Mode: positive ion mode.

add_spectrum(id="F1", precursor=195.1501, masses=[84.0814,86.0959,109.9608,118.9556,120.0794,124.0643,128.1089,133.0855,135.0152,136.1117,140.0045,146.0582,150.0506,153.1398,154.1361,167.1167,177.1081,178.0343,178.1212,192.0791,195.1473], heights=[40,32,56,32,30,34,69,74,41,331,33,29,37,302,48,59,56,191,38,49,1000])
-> Losses from the precursor: C2H2O to 153.1398. Small ions: 136.1117 C9H14N+, 86.0959 C5H12N+, 84.0814 C5H10N+. No confident formula. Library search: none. It comes off at 3.3 min.

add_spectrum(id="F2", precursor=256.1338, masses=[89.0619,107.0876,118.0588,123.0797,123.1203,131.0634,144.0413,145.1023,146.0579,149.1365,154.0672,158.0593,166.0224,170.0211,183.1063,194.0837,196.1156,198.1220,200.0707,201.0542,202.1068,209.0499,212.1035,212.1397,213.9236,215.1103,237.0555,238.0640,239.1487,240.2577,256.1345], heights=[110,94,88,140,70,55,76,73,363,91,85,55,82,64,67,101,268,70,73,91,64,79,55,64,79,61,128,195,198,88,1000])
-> Composition C16H18NO2+; not identified further. This scan alone may not settle the call. Much of the strong signal is not assigned to this ion. It comes off at 3.7 min.

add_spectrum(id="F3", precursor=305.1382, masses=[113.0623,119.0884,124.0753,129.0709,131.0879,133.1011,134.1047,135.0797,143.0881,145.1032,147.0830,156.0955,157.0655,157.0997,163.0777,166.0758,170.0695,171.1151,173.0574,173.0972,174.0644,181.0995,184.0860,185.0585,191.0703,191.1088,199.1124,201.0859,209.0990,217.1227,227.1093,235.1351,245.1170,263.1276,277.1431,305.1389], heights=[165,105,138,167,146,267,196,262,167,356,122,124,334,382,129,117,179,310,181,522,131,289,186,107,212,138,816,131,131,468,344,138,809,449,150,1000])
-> Composition C17H21O5+; not identified further. This scan alone may not settle the call. It comes off at 3.8 min.

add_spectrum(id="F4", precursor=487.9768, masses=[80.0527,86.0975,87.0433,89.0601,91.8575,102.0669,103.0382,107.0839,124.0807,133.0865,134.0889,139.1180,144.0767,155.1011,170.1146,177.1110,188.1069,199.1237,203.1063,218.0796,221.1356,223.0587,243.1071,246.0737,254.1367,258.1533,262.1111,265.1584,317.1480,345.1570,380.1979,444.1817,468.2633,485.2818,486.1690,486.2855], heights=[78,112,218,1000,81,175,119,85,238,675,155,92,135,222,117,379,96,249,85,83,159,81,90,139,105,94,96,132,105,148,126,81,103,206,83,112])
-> Small ions: 144.0767 C5H10N3O2+, 133.0865 C6H13O3+, 89.0601 C4H9O2+. Commonly read as 133.0865 (polyethylene glycol unit), 89.0601 (polyethylene glycol unit), though other structures fit. No confident formula. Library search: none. It comes off at 3.9 min.

add_spectrum(id="F5", precursor=298.1786, masses=[83.0852,84.9527,95.0675,122.0886,124.0764,126.0918,127.0902,133.0848,152.0710,156.0779,159.1075,161.0767,166.0860,171.0146,172.0856,174.0971,178.0881,189.0896,195.1703,198.1129,206.1007,208.1108,210.0625,211.1262,212.1299,213.1365,224.8772,225.1358,226.1086,226.1351,231.0979,239.1131,267.1527,271.1454,285.1592,298.1777], heights=[638,68,63,68,172,1000,63,68,239,60,97,72,213,70,65,85,116,80,63,128,68,82,65,111,186,63,65,128,63,65,68,128,85,72,589,203], assignment=["C6H11+","","","","C7H10NO+","C7H12NO+","","","C8H10NO2+","","","","C9H12NO2+","","","","","","","","","","","","","","","","","","","","","","","C19H24NO2+ (precursor)"])
-> Tentative composition C19H24NO2+. This scan alone may not settle the call. Estimated probability 0.55. It comes off at 3.9 min.

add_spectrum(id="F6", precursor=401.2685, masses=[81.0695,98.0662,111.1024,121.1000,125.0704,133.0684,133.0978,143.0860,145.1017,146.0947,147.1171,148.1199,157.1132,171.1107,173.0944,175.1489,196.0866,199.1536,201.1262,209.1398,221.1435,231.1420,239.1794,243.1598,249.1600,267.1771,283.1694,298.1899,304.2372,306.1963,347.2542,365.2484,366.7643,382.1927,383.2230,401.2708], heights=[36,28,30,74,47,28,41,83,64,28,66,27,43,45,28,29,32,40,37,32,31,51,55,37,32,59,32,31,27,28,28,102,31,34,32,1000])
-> Composition C25H37O4+; not identified further. It comes off at 3.9 min.

add_spectrum(id="F7", precursor=275.1855, masses=[79.0515,87.0417,93.0703,95.0864,105.0705,109.1008,117.0751,119.0521,121.1004,125.0977,127.1114,128.1185,129.0643,135.1225,147.1146,151.0760,152.1178,155.0721,161.1340,162.1346,167.1052,169.0882,169.1578,175.1115,175.1483,179.1452,200.1078,203.1431,204.1459,213.0915,221.1541,222.1599,239.1662,249.1278,257.1720,275.1864], heights=[49,85,49,90,88,1000,105,52,64,152,991,97,93,65,81,65,55,90,338,68,55,64,76,52,125,102,49,195,79,58,496,76,388,52,301,375], assignment=["","","C7H9+","C7H11+","C8H9+","C8H13+","","","C9H13+","","C8H15O+","","","","","C9H11O2+","","","","","","","","C12H15O+","C13H19+","","","C14H19O+ loss of H8O4","","","C14H21O2+ loss of 3 H2O","","","","","C14H27O5+ (precursor)"])
-> Ion C14H27O5+, likely [M+H]+ of C14H26O5; structure open. Estimated probability 0.74. It comes off at 4.0 min.
Structure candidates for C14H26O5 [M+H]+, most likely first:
  CCCCCC(O)C1CC(O)C(CCCC(=O)O)O1 0.13
  3-hydroxytetradecanedioic acid, O=C(O)CCCCCCCCCCC(O)CC(=O)O 0.04
  other 0.83

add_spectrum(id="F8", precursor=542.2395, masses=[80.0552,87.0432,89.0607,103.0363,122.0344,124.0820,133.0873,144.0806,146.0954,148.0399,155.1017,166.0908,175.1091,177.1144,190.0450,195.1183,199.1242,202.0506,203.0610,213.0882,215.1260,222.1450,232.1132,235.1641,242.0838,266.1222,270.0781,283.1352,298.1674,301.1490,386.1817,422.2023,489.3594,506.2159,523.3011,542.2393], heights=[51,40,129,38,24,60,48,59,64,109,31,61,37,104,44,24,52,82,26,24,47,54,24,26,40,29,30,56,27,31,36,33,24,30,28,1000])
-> Tentative composition C29H36NO9+. This scan alone may not settle the call. It comes off at 4.0 min.

add_spectrum(id="F9", precursor=484.2438, masses=[126.0886,152.0719,164.0737,178.0884,180.0678,180.1021,192.0845,197.1086,199.1159,211.1232,212.1300,253.1314,254.1394,259.1463,270.1373,271.1451,272.1447,299.1367,330.1629,331.1645,332.1718,357.1392,358.1560,359.1156,359.1602,360.1049,360.1624,361.1753,457.2502,481.3003,482.1859,482.2302,484.2435], heights=[38,30,20,38,21,33,26,46,27,67,68,23,26,32,28,141,29,52,27,212,43,22,55,35,1000,22,173,26,28,21,31,143,742], assignment=["","","","","","","","","","C14H15N2+","","","","","","C16H19N2O2+","","","","C18H23N2O4+","","","","","C19H23N2O5+","","","","","","","","C26H34N3O6+ (precursor)"])
-> Composition C26H34N3O6+; not identified further. This scan alone may not settle the call. Estimated probability 0.90. It comes off at 4.0 min.

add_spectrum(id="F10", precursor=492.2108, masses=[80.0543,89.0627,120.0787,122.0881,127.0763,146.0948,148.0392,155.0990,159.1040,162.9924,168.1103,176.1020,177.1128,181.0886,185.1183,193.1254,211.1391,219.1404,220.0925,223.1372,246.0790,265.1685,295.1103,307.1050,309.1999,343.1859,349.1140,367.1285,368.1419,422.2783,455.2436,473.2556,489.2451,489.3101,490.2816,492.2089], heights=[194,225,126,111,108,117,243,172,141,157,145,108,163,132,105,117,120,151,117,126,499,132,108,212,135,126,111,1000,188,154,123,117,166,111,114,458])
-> Small ions: 127.0763 C7H11O2+. No confident formula. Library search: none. It comes off at 4.1 min.

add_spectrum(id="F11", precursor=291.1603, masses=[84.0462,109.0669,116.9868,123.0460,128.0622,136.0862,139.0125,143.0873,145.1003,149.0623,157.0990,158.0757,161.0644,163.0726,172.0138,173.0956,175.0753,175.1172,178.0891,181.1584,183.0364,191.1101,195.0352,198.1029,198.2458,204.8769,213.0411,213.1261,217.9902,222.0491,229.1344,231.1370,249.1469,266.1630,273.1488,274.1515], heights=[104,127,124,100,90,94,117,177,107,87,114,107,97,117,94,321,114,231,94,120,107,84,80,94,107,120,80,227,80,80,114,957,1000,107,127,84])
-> Tentative composition C17H23O4+. It comes off at 4.1 min.

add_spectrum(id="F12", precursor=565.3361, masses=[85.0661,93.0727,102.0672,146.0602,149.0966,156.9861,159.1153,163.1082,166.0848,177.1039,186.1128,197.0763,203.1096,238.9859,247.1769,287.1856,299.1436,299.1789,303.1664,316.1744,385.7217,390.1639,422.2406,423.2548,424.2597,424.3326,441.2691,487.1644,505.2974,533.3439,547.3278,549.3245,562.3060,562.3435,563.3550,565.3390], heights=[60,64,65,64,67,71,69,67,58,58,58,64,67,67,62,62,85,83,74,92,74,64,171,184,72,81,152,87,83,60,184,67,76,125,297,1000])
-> Small ions: 163.1082 C6H15N2O3+, 149.0966 C10H13O+. No confident formula. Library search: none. It comes off at 4.1 min.

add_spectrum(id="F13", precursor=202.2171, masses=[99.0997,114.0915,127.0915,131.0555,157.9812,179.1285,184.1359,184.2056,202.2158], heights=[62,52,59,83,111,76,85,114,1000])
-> Tentative composition C12H28NO+. It comes off at 4.2 min.

add_spectrum(id="F14", precursor=525.2691, masses=[89.0598,116.0694,121.1037,136.0758,137.0767,141.1341,147.1166,151.1098,171.1503,171.9394,177.1162,179.1408,202.0586,222.1396,230.1009,235.1434,236.1419,254.1176,263.1382,269.2187,293.1432,299.1428,313.1441,327.1322,341.1875,350.2097,362.2056,363.2062,374.2152,426.1983,427.1981,468.1574,497.2810,498.2728,507.2968,525.2619], heights=[123,153,117,1000,138,102,129,123,228,126,96,99,96,126,99,609,174,102,264,105,141,309,102,228,102,105,393,159,102,474,108,105,288,123,132,204], assignment=["","","","C8H10NO+","","","C11H15+","C8H13N3+•","C9H19N2O+","","","","","C17H18+•","","C13H19N2O2+","C14H20O3+•","C16H16NO2+","C14H19N2O3+","","","C22H19O+","C19H21O4+","","C20H25N2O3+","","","","C16H30N4O6+•","","C22H27N4O5+ loss of C6H10O","","","","",""])
-> Tentative composition C28H37N4O6+. This scan alone may not settle the call. Estimated probability 0.78. It comes off at 4.3 min.

add_spectrum(id="F15", precursor=468.2108, masses=[126.0955,131.0825,159.1177,160.0755,168.1056,173.1339,208.8304,209.1148,227.1208,229.1097,240.0880,243.1519,254.1234,268.1261,272.2077,276.1805,286.7805,289.1399,295.1418,296.1251,298.1403,299.1382,300.1499,301.1415,324.1276,331.2292,334.1587,341.2505,344.1674,351.1816,390.1808,395.1833,408.1862,465.3012,466.2382,468.2125], heights=[58,62,75,113,75,85,58,83,78,105,90,121,70,75,68,68,87,85,68,131,95,62,87,90,125,67,77,67,78,88,138,121,190,77,63,1000], assignment=["","C5H11N2O2+","C12H15+","C10H10NO+","","","","","","C14H15NO2+•","C11H14NO5+","","","C21H16+•","","","","C12H21N2O6+","C15H21NO5+•","C13H18N3O5+","C13H20N3O5+","C17H19N2O3+","C20H18N3+","C16H19N3O3+•","C22H16N2O+•","C24H29N+•","","","","C19H27O6+","C23H24N3O3+ loss of C2H6O3","C22H25N3O4+•","","","","C25H30N3O6+ (precursor)"])
-> Tentative composition C25H30N3O6+. This scan alone may not settle the call. Estimated probability 0.64. It comes off at 4.3 min.

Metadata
Organism: Homo sapiens
MS platform: maXis impact HD
Material: stool (fecal swab)
Method: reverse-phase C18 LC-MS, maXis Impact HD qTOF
Extract: 90% ethanol-water
Title: American Gut Phase 1 - Metabolomics
